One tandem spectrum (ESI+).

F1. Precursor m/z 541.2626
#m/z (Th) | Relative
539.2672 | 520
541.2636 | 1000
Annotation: Ion formula probably C22H46KO12+. This ion alone may not settle the call. Elutes at 2.8 min.

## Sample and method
Source: Homo sapiens
Acquired on: maXis impact HD
Study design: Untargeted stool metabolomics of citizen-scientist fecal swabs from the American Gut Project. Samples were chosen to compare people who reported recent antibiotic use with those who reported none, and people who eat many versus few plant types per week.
Extract: 90% ethanol-water
Method: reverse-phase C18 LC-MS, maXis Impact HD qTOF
Material: stool (fecal swab)
Project: American Gut Phase 1 - Metabolomics
Tags: human, stool, fecal, metabolome
Repository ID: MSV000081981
